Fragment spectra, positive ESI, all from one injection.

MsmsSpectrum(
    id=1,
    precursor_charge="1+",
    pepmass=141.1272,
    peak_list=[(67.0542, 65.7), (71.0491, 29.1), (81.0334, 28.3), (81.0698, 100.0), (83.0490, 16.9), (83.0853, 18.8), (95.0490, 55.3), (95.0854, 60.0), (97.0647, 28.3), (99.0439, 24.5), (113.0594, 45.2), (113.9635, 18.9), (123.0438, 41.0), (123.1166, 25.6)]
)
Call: Losses from the precursor: H2O to 123.1166, C2H6O to 95.0854. By mass alone: 123.1166 C9H15+, 97.0647 C6H9O+, 95.0854 C7H11+, 83.0853 C6H11+, 83.0490 C5H7O+, 81.0698 C6H9+, 71.0491 C4H7O+, 67.0542 C5H7+. Formula: undetermined. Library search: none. Retention time: 2.8 min.

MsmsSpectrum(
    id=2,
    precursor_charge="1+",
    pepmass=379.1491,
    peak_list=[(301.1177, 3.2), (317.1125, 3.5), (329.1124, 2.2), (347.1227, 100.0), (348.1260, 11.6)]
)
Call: Losses from the precursor: CH4O to 347.1227. Ranked ion formulas (unconfirmed): C18H23N2O7+, score 0.72. The first would be C18H22N2O7 as [M+H]+. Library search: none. Retention time: 2.9 min.

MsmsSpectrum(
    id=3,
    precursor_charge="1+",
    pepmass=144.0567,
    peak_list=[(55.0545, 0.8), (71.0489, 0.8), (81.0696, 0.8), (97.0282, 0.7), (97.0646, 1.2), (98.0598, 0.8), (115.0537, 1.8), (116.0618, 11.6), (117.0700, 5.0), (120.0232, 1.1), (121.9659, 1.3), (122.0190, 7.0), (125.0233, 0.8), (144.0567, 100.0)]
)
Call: Losses from the precursor: CO to 116.0618. By mass alone: 115.0537 C9H7+, 81.0696 C6H9+, 55.0545 C4H7+. Formula: undetermined. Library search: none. Retention time: 2.9 min.

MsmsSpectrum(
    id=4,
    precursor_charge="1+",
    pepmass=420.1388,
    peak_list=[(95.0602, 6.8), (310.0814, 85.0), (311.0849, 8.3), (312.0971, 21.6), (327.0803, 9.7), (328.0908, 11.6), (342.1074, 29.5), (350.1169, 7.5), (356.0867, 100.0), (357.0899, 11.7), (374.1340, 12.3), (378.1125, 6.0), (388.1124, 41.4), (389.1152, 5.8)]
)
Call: Losses from the precursor: CH4O to 388.1124, CH2O2 to 374.1340. By mass alone: 95.0602 C5H7N2+. Formula: undetermined. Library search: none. Retention time: 3.1 min.

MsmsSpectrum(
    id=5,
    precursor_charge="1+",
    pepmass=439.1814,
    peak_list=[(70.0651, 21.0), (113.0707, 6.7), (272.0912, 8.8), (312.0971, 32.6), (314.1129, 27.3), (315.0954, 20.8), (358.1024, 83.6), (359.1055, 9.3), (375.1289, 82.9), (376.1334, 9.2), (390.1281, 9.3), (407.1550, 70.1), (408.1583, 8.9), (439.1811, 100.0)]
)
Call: Losses from the precursor: CH4O to 407.1550. Ranked ion formulas (unconfirmed): C19H27N4O8+, score 0.72. The first would be C19H26N4O8 as [M+H]+. Assuming C19H27N4O8+: peaks explained: 407.1550 C18H23N4O7+, 390.1281 C18H20N3O7+, 375.1289 C17H19N4O6+, 358.1024 C17H16N3O6+, 314.1129 C16H16N3O4+, 312.0971 C16H14N3O4+, 272.0912 C15H14NO4+, 113.0707 C5H9N2O+, 70.0651 C4H8N+. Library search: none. Retention time: 3.3 min.

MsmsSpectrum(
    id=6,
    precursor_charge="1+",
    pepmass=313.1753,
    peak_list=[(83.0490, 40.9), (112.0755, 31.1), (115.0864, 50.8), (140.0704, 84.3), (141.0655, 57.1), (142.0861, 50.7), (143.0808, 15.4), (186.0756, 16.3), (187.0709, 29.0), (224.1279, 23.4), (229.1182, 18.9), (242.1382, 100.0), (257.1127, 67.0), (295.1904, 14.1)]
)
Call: Losses from the precursor: C4H8 to 257.1127. Ranked ion formulas (unconfirmed): C15H25N2O5+, score 0.64. The first would be C15H24N2O5 as [M+H]+. Assuming C15H25N2O5+: fragments: 257.1127 C11H17N2O5+, 242.1382 C12H20NO4+, 229.1182 C10H17N2O4+, 224.1279 C12H18NO3+, 187.0709 C7H11N2O4+, 186.0756 C8H12NO4+, 143.0808 C6H11N2O2+, 142.0861 C7H12NO2+, 141.0655 C6H9N2O2+, 140.0704 C7H10NO2+, 115.0864 C5H11N2O+, 112.0755 C6H10NO+, 83.0490 C5H7O+. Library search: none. Retention time: 3.4 min.

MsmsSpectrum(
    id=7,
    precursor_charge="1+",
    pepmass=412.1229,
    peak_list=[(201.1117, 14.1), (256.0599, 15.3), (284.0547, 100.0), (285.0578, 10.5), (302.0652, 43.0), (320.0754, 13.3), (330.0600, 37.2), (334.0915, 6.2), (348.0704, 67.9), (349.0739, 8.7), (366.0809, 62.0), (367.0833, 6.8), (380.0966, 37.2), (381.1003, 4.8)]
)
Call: Losses from the precursor: CH4O to 380.0966, C2H6O to 366.0809. Formula: undetermined. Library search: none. Retention time: 3.8 min.

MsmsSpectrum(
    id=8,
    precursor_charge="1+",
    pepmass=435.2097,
    peak_list=[(163.0840, 2.0), (198.1122, 13.5, "C10H16NO3+"), (249.1456, 16.5, "C13H22NaO3+"), (288.1565, 9.0, "C15H23NNaO3+"), (289.1591, 2.6), (306.1667, 2.1), (346.1615, 7.4, "C17H25NNaO5+ loss of C3H7NO2"), (364.1720, 6.5, "C17H27NNaO6+ loss of C3H5NO"), (375.1877, 9.6, "C18H28N2NaO5+ loss of C2H4O2"), (376.1913, 1.8), (393.1987, 77.7, "C18H30N2NaO6+ loss of C2H2O"), (394.2017, 29.3), (395.2039, 2.9), (435.2083, 100.0, "C20H32N2NaO7+ (precursor)")]
)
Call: Likely formula C20H32N2O7 ([M+Na]+, ion C20H32N2NaO7+). This ion alone may not settle the call. Retention time: 4.0 min.

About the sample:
Organism: Alternaria
Instrument: Q Exactive
Study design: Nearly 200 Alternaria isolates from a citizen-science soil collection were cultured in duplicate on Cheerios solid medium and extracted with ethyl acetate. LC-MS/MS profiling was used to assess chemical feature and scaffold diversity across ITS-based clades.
Material: fungal culture extract
Extract: ethyl acetate
Time: 3 weeks
Method: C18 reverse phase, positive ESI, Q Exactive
Data set: Chemical and Genetic Fungal Diversity
Keywords: LCMS, ALTERNARIA
Accession: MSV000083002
